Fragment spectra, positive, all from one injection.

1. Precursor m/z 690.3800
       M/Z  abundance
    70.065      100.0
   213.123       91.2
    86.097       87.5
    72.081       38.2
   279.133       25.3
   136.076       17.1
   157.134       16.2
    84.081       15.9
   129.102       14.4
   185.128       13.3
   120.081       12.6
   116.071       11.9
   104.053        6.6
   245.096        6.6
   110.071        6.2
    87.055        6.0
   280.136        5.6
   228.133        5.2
Small ions: 120.081 C8H10N+, 116.071 C5H10NO2+, 110.071 C5H8N3+, 87.055 C3H7N2O+, 86.097 C5H12N+, 84.081 C5H10N+, 72.081 C4H10N+, 70.065 C4H8N+. Formula: undetermined. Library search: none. RT = 147 s

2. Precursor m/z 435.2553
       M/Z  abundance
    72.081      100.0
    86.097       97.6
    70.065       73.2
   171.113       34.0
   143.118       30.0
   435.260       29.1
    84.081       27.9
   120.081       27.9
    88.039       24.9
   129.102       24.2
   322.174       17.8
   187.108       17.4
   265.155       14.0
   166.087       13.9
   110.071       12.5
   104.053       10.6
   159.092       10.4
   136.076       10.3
Small ions: 159.092 C10H11N2+, 136.076 C8H10NO+, 120.081 C8H10N+, 88.039 C3H6NO2+, 86.097 C5H12N+, 84.081 C5H10N+, 72.081 C4H10N+, 70.065 C4H8N+. Formula: undetermined. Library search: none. RT = 148 s

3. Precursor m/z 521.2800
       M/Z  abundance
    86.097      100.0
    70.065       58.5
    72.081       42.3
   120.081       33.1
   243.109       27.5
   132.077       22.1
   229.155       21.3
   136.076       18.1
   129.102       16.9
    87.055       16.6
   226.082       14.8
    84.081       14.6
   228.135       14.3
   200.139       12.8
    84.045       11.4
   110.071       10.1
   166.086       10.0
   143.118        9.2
Small ions: 120.081 C8H10N+, 87.055 C3H7N2O+, 86.097 C5H12N+, 84.081 C5H10N+, 84.045 C4H6NO+, 72.081 C4H10N+, 70.065 C4H8N+. Formula: undetermined. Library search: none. RT = 145 s

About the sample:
Sample origin: Rattus norvegicus
Acquired on: Q Exactive
This injection: material: feces
Title: ONR RatStudy
Keywords: Sleep Deprivation
